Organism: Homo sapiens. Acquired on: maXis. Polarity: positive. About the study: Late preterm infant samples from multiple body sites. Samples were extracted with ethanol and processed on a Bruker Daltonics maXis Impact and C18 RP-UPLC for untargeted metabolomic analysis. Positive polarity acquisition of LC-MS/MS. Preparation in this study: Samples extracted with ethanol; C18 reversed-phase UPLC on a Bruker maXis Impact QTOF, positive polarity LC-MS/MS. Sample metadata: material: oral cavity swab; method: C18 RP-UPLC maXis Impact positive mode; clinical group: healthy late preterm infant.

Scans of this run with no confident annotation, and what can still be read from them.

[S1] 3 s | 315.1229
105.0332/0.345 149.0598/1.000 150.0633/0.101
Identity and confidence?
[M+H]+ of C18H18O5; best candidate, uncertain: Diethylene glycol dibenzoate, O=C(OCCOCCOC(=O)c1ccccc1)c1ccccc1. (p = 0.56).
Assigned peaks: 149.0598 C9H9O2+; 105.0332 C7H5O+
Structure candidates for C18H18O5 [M+H]+, most likely first: Diethylene glycol dibenzoate, O=C(OCCOCCOC(=O)c1ccccc1)c1ccccc1: 0.56; other: 0.44

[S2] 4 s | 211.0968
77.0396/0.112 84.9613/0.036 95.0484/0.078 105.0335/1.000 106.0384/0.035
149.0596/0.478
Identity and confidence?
Likely 2-(2-Hydroxyethoxy)ethyl benzoate, O=C(OCCOCCO)c1ccccc1 (C11H14O4, [M+H]+). Likely class: Benzene and substituted derivatives. (p = 0.75).
Assigned peaks: 149.0596 C9H9O2+ (C2H6O2 lost); 105.0335 C7H5O+ benzoyl; 95.0484 C6H7O+; 77.0396 C6H5+ phenyl
Structure candidates for C11H14O4 [M+H]+, most likely first: 2-(2-Hydroxyethoxy)ethyl benzoate, O=C(OCCOCCO)c1ccccc1: 0.75; other: 0.25

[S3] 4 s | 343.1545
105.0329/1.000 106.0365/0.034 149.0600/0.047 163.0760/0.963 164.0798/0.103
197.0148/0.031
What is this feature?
[M+H]+ of C20H22O5; best candidate, uncertain: Di(propylene glycol) dibenzoate, CC(COCC(C)OC(=O)c1ccccc1)OC(=O)c1ccccc1. Likely class: Benzene and substituted derivatives. (p = 0.61).
Assigned peaks: 163.0760 C10H11O2+; 149.0600 C9H9O2+; 105.0329 C7H5O+
Structure candidates for C20H22O5 [M+H]+, most likely first: Di(propylene glycol) dibenzoate, CC(COCC(C)OC(=O)c1ccccc1)OC(=O)c1ccccc1: 0.61; 2-(2-benzoyloxypropoxy)propyl benzoate, CC(COC(=O)c1ccccc1)OCC(C)OC(=O)c1ccccc1: 0.11; 3-(3-benzoyloxypropoxy)propyl benzoate, O=C(OCCCOCCCOC(=O)c1ccccc1)c1ccccc1: 0.10; 2-(1-benzoyloxypropan-2-yloxy)propyl benzoate, CC(COC(=O)c1ccccc1)OC(C)COC(=O)c1ccccc1: 0.09; other: 0.09

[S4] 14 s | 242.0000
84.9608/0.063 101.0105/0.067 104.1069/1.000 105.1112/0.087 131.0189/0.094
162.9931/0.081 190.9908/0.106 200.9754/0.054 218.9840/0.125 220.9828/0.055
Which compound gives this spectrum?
Likely inorganic or metal-containing ion. This scan alone may not settle the call. (p = 0.78)

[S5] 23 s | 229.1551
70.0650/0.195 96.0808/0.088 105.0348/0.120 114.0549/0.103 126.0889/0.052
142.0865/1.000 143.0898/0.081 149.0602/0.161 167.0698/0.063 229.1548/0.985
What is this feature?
Ion formula C11H21N2O3+; adduct and structure open. This scan alone may not settle the call. (p = 0.97).
Assigned peaks: 229.1548 C11H21N2O3+ precursor; 142.0865 C7H12NO2+ (C4H9NO lost); 114.0549 C5H8NO2+; 96.0808 C6H10N+; 70.0650 C4H8N+
Structure candidates, most likely first: Tmap, CC(C(=O)N1CCCC1C(=O)[O-])[N+](C)(C)C as [M]+: 0.30; C[N+](C)(C)CCC(=O)N1CCCC1C(=O)O as [M]+ (in silico): 0.03; other: 0.67

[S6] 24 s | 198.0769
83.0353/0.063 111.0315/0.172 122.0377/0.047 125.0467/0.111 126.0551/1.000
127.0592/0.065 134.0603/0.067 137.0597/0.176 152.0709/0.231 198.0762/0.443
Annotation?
Tentative composition C9H12NO4+. (p = 0.62).
Assigned peaks: 198.0762 C9H12NO4+ precursor; 152.0709 C8H10NO2+ (CH2O2 lost); 137.0597 C8H9O2+ (CH3NO2 lost); 134.0603 C8H8NO+ (CH2O2 + H2O lost); 126.0551 C6H8NO2+ (C3H4O2 lost); 125.0467 C6H7NO2+•; 111.0315 C5H5NO2+•

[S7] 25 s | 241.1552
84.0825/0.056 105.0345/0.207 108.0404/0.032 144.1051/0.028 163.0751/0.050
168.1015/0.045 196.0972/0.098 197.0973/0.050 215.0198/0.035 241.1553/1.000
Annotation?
Tentative composition C12H21N2O3+. (p = 0.55).
Assigned peaks: 241.1553 C12H21N2O3+ precursor; 196.0972 C10H14NO3+ (C2H7N lost); 168.1015 C9H14NO2+ (C3H7NO lost); 163.0751 C10H11O2+ (C2H10N2O lost); 105.0345 C7H5O+

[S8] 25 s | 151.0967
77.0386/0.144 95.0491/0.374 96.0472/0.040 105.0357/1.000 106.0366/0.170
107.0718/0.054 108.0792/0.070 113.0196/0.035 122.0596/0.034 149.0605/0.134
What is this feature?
Ion formula C6H15O4+; adduct and structure open. Some main peaks are unassigned, so the spectrum may be mixed.

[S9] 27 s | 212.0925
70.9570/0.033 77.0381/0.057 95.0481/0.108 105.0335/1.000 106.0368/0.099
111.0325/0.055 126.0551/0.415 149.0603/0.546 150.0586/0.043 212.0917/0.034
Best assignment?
Ion formula C10H14NO4+; adduct and structure open. This scan alone may not settle the call. (p = 0.92).
Assigned peaks: 212.0917 C10H14NO4+ precursor; 149.0603 C9H9O2+ (CH5NO2 lost); 126.0551 C6H8NO2+ (C4H6O2 lost); 105.0335 C7H5O+; 95.0481 C6H7O+; 77.0381 C6H5+

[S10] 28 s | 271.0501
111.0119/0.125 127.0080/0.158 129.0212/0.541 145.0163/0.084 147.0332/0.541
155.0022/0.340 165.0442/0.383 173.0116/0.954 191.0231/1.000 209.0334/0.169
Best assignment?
Likely metal adduct ion. (p = 0.62)

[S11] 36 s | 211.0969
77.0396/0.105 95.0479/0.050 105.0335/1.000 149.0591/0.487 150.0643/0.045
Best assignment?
Likely 2-(2-Hydroxyethoxy)ethyl benzoate, O=C(OCCOCCO)c1ccccc1 (C11H14O4, [M+H]+). Likely class: Benzene and substituted derivatives. (p = 0.75).
Assigned peaks: 149.0591 C9H9O2+ (C2H6O2 lost); 105.0335 C7H5O+ benzoyl; 95.0479 C6H7O+; 77.0396 C6H5+ phenyl
Structure candidates for C11H14O4 [M+H]+, most likely first: 2-(2-Hydroxyethoxy)ethyl benzoate, O=C(OCCOCCO)c1ccccc1: 0.75; other: 0.25

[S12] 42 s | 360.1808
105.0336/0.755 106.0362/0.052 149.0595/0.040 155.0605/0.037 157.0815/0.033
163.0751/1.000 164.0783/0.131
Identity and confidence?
[M+NH4]+ of C20H22O5; best candidate, uncertain: Di(propylene glycol) dibenzoate, CC(COCC(C)OC(=O)c1ccccc1)OC(=O)c1ccccc1. Likely class: Benzene and substituted derivatives. (p = 0.63).
Assigned peaks: 163.0751 C10H11O2+; 149.0595 C9H9O2+; 105.0336 C7H5O+
Structure candidates for C20H22O5 [M+NH4]+, most likely first: Di(propylene glycol) dibenzoate, CC(COCC(C)OC(=O)c1ccccc1)OC(=O)c1ccccc1: 0.63; 2-(2-benzoyloxypropoxy)propyl benzoate, CC(COC(=O)c1ccccc1)OCC(C)OC(=O)c1ccccc1: 0.14; 2-(1-benzoyloxypropan-2-yloxy)propyl benzoate, CC(COC(=O)c1ccccc1)OC(C)COC(=O)c1ccccc1: 0.06; 3-(3-benzoyloxypropoxy)propyl benzoate, O=C(OCCCOCCCOC(=O)c1ccccc1)c1ccccc1: 0.04; other: 0.13

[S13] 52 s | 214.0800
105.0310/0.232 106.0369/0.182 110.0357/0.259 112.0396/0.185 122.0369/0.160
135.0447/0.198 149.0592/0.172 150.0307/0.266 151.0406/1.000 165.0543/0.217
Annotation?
Not annotated.

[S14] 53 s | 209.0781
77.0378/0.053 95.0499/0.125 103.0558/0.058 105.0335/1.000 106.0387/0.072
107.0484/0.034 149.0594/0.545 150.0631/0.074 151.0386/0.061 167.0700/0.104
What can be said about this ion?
Tentative composition C9H14NaO4+. This scan alone may not settle the call. (p = 0.69).
Assigned peaks: 167.0700 C9H11O3+ (H3NaO lost); 149.0594 C9H9O2+ (H5NaO2 lost); 105.0335 C7H5O+; 95.0499 C6H7O+; 77.0378 C6H5+

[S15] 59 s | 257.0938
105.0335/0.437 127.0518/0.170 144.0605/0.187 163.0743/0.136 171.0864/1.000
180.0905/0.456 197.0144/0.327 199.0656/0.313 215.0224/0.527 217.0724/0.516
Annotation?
Likely metal adduct ion. (p = 0.50)

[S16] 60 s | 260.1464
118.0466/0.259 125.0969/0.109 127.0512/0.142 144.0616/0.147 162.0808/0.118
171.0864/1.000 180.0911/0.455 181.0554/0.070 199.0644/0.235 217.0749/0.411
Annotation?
Small ions: 171.0864 C6H11N4O2+.

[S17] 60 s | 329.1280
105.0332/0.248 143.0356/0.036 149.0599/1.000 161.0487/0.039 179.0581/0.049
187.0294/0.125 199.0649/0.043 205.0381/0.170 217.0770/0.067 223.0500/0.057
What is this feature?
Tentative formulas, best first: C13H21N4O4S+ (score 0.10, explains 94%).

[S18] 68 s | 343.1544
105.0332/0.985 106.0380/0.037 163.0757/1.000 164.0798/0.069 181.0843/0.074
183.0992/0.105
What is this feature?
[M+H]+ of C20H22O5; best candidate, uncertain: Di(propylene glycol) dibenzoate, CC(COCC(C)OC(=O)c1ccccc1)OC(=O)c1ccccc1. Likely class: Benzene and substituted derivatives. (p = 0.60).
Assigned peaks: 163.0757 C10H11O2+; 105.0332 C7H5O+
Structure candidates for C20H22O5 [M+H]+, most likely first: Di(propylene glycol) dibenzoate, CC(COCC(C)OC(=O)c1ccccc1)OC(=O)c1ccccc1: 0.60; 2-(2-benzoyloxypropoxy)propyl benzoate, CC(COC(=O)c1ccccc1)OCC(C)OC(=O)c1ccccc1: 0.11; 3-(3-benzoyloxypropoxy)propyl benzoate, O=C(OCCCOCCCOC(=O)c1ccccc1)c1ccccc1: 0.10; 2-(1-benzoyloxypropan-2-yloxy)propyl benzoate, CC(COC(=O)c1ccccc1)OC(C)COC(=O)c1ccccc1: 0.09; other: 0.10

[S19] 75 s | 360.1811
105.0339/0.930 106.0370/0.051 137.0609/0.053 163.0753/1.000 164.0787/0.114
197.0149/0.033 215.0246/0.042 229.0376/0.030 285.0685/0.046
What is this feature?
[M+NH4]+ of C20H22O5; best candidate, uncertain: Di(propylene glycol) dibenzoate, CC(COCC(C)OC(=O)c1ccccc1)OC(=O)c1ccccc1. Likely class: Benzene and substituted derivatives. (p = 0.62).
Assigned peaks: 163.0753 C10H11O2+; 105.0339 C7H5O+
Structure candidates for C20H22O5 [M+NH4]+, most likely first: Di(propylene glycol) dibenzoate, CC(COCC(C)OC(=O)c1ccccc1)OC(=O)c1ccccc1: 0.62; 2-(2-benzoyloxypropoxy)propyl benzoate, CC(COC(=O)c1ccccc1)OCC(C)OC(=O)c1ccccc1: 0.14; 2-(1-benzoyloxypropan-2-yloxy)propyl benzoate, CC(COC(=O)c1ccccc1)OC(C)COC(=O)c1ccccc1: 0.06; 3-(3-benzoyloxypropoxy)propyl benzoate, O=C(OCCCOCCCOC(=O)c1ccccc1)c1ccccc1: 0.04; other: 0.14

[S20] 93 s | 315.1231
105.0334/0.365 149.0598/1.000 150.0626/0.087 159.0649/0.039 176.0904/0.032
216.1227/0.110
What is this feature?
[M+H]+ of C18H18O5; best candidate, uncertain: Diethylene glycol dibenzoate, O=C(OCCOCCOC(=O)c1ccccc1)c1ccccc1. (p = 0.56).
Assigned peaks: 149.0598 C9H9O2+; 105.0334 C7H5O+
Structure candidates for C18H18O5 [M+H]+, most likely first: Diethylene glycol dibenzoate, O=C(OCCOCCOC(=O)c1ccccc1)c1ccccc1: 0.56; other: 0.44

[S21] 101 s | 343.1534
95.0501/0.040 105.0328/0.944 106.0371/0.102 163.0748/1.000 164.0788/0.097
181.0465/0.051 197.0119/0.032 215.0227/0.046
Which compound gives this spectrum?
[M+H]+ of C20H22O5; best candidate, uncertain: Di(propylene glycol) dibenzoate, CC(COCC(C)OC(=O)c1ccccc1)OC(=O)c1ccccc1. Likely class: Benzene and substituted derivatives. (p = 0.60).
Assigned peaks: 163.0748 C10H11O2+; 105.0328 C7H5O+; 95.0501 C6H7O+
Structure candidates for C20H22O5 [M+H]+, most likely first: Di(propylene glycol) dibenzoate, CC(COCC(C)OC(=O)c1ccccc1)OC(=O)c1ccccc1: 0.60; 2-(2-benzoyloxypropoxy)propyl benzoate, CC(COC(=O)c1ccccc1)OCC(C)OC(=O)c1ccccc1: 0.11; 3-(3-benzoyloxypropoxy)propyl benzoate, O=C(OCCCOCCCOC(=O)c1ccccc1)c1ccccc1: 0.10; 2-(1-benzoyloxypropan-2-yloxy)propyl benzoate, CC(COC(=O)c1ccccc1)OC(C)COC(=O)c1ccccc1: 0.09; other: 0.10

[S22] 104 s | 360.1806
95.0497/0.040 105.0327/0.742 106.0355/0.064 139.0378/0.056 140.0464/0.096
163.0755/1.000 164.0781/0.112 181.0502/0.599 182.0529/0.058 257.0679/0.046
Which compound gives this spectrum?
[M+NH4]+ of C20H22O5; best candidate, uncertain: Di(propylene glycol) dibenzoate, CC(COCC(C)OC(=O)c1ccccc1)OC(=O)c1ccccc1. Likely class: Benzene and substituted derivatives. (p = 0.60).
Assigned peaks: 181.0502 C9H9O4+; 163.0755 C10H11O2+; 139.0378 C7H7O3+; 105.0327 C7H5O+
Structure candidates for C20H22O5 [M+NH4]+, most likely first: Di(propylene glycol) dibenzoate, CC(COCC(C)OC(=O)c1ccccc1)OC(=O)c1ccccc1: 0.60; 2-(2-benzoyloxypropoxy)propyl benzoate, CC(COC(=O)c1ccccc1)OCC(C)OC(=O)c1ccccc1: 0.14; 2-(1-benzoyloxypropan-2-yloxy)propyl benzoate, CC(COC(=O)c1ccccc1)OC(C)COC(=O)c1ccccc1: 0.06; 3-(3-benzoyloxypropoxy)propyl benzoate, O=C(OCCCOCCCOC(=O)c1ccccc1)c1ccccc1: 0.04; other: 0.16

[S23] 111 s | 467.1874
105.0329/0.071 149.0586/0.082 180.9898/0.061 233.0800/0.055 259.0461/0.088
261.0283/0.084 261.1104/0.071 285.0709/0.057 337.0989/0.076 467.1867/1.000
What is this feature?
Tentative composition C21H32NaO10+. This scan alone may not settle the call. (p = 0.73).
Assigned peaks: 467.1867 C21H32NaO10+ precursor; 259.0461 C10H11O8+; 149.0586 C9H9O2+; 105.0329 C7H5O+

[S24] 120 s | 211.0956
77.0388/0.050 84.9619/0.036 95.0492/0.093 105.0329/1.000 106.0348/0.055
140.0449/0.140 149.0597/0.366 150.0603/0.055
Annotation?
Likely 2-(2-Hydroxyethoxy)ethyl benzoate, O=C(OCCOCCO)c1ccccc1 (C11H14O4, [M+H]+). Likely class: Benzene and substituted derivatives. (p = 0.74).
Assigned peaks: 149.0597 C9H9O2+ (C2H6O2 lost); 105.0329 C7H5O+ benzoyl; 95.0492 C6H7O+; 77.0388 C6H5+ phenyl
Structure candidates for C11H14O4 [M+H]+, most likely first: 2-(2-Hydroxyethoxy)ethyl benzoate, O=C(OCCOCCO)c1ccccc1: 0.74; other: 0.26

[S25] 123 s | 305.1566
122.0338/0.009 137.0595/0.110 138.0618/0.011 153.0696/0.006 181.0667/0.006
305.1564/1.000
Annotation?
Likely Hexaethylene glycol, OCCOCCOCCOCCOCCOCCO (C12H26O7, [M+Na]+). Another ion of the same compound would help confirm this. (p = 0.77).
Assigned peaks: 305.1564 C12H26NaO7+ precursor; 137.0595 C8H9O2+

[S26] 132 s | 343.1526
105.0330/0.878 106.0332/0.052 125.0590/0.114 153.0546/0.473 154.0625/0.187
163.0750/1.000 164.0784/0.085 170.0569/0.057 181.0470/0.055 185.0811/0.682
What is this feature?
C20H23O5+; most likely C20H22O5 as [M+H]+. No structure assigned. (p = 0.83).
Assigned peaks: 185.0811 C9H13O4+; 163.0750 C10H11O2+; 154.0625 C8H10O3+•; 153.0546 C8H9O3+; 125.0590 C7H9O2+; 105.0330 C7H5O+
Structure candidates for C20H22O5 [M+H]+, most likely first: Di(propylene glycol) dibenzoate, CC(COCC(C)OC(=O)c1ccccc1)OC(=O)c1ccccc1: 0.30; 2-(2-benzoyloxypropoxy)propyl benzoate, CC(COC(=O)c1ccccc1)OCC(C)OC(=O)c1ccccc1: 0.19; 3-(3-benzoyloxypropoxy)propyl benzoate, O=C(OCCCOCCCOC(=O)c1ccccc1)c1ccccc1: 0.10; 2-(1-benzoyloxypropan-2-yloxy)propyl benzoate, CC(COC(=O)c1ccccc1)OC(C)COC(=O)c1ccccc1: 0.06; other: 0.35

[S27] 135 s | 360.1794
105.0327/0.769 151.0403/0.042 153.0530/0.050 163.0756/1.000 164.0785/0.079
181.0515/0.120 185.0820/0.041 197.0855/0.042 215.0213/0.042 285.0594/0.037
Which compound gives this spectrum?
[M+NH4]+ of C20H22O5; best candidate, uncertain: Di(propylene glycol) dibenzoate, CC(COCC(C)OC(=O)c1ccccc1)OC(=O)c1ccccc1. Likely class: Benzene and substituted derivatives. (p = 0.61).
Assigned peaks: 185.0820 C9H13O4+; 181.0515 C12H7NO+•; 163.0756 C10H11O2+; 105.0327 C7H5O+
Structure candidates for C20H22O5 [M+NH4]+, most likely first: Di(propylene glycol) dibenzoate, CC(COCC(C)OC(=O)c1ccccc1)OC(=O)c1ccccc1: 0.61; 2-(2-benzoyloxypropoxy)propyl benzoate, CC(COC(=O)c1ccccc1)OCC(C)OC(=O)c1ccccc1: 0.14; 2-(1-benzoyloxypropan-2-yloxy)propyl benzoate, CC(COC(=O)c1ccccc1)OC(C)COC(=O)c1ccccc1: 0.06; 3-(3-benzoyloxypropoxy)propyl benzoate, O=C(OCCCOCCCOC(=O)c1ccccc1)c1ccccc1: 0.04; other: 0.15

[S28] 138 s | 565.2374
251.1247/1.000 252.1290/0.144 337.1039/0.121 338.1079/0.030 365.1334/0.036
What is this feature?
Tentative composition C30H38NaO9+. (p = 0.57).
Assigned peaks: 337.1039 C18H18NaO5+; 251.1247 C12H20NaO4+

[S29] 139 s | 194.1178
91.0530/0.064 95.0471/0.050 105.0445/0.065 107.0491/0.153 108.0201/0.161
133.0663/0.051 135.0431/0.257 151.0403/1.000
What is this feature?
Ion formula C11H16NO2+; adduct and structure open. Some main peaks are unassigned, so the spectrum may be mixed.

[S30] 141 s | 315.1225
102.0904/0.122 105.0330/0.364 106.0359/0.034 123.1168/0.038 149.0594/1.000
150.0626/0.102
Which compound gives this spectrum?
[M+H]+ of C18H18O5; best candidate, uncertain: Diethylene glycol dibenzoate, O=C(OCCOCCOC(=O)c1ccccc1)c1ccccc1. (p = 0.56).
Assigned peaks: 149.0594 C9H9O2+; 105.0330 C7H5O+
Structure candidates for C18H18O5 [M+H]+, most likely first: Diethylene glycol dibenzoate, O=C(OCCOCCOC(=O)c1ccccc1)c1ccccc1: 0.56; other: 0.44

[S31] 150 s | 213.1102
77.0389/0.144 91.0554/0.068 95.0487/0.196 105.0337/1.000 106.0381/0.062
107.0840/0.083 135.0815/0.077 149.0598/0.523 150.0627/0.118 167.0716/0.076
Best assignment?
Not annotated.

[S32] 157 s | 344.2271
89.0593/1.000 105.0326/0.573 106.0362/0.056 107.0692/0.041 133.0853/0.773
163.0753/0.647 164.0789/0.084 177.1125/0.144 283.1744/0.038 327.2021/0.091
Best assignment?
Likely heptaethylene glycol, OCCOCCOCCOCCOCCOCCOCCO (C14H30O8, [M+NH4]+). Likely class: Organooxygen compounds. (p = 0.88).
Assigned peaks: 327.2021 C14H31O8+ (NH3 lost); 177.1125 C8H17O4+; 163.0753 C10H11O2+; 133.0853 C6H13O3+; 107.0692 C4H11O3+; 105.0326 C7H5O+; 89.0593 C4H9O2+
Structure candidates for C14H30O8 [M+NH4]+, most likely first: heptaethylene glycol, OCCOCCOCCOCCOCCOCCOCCO: 0.88; other: 0.12

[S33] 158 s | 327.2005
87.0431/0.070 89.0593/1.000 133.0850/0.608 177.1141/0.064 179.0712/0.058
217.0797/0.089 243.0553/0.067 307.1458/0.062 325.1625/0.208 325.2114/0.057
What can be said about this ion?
Likely heptaethylene glycol, OCCOCCOCCOCCOCCOCCOCCO (C14H30O8, [M+H]+). Likely class: Organooxygen compounds. This scan alone may not settle the call. (p = 0.89).
Assigned peaks: 179.0712 C10H11O3+; 133.0850 C6H13O3+; 89.0593 C4H9O2+; 87.0431 C4H7O2+
Structure candidates for C14H30O8 [M+H]+, most likely first: heptaethylene glycol, OCCOCCOCCOCCOCCOCCOCCO: 0.89; other: 0.11

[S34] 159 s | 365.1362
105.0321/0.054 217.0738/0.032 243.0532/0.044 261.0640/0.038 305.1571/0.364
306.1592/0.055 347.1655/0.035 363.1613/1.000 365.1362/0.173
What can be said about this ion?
Tentative composition C20H22NaO5+. Another ion of the same compound would help confirm this. Some main peaks are unassigned, so the spectrum may be mixed.
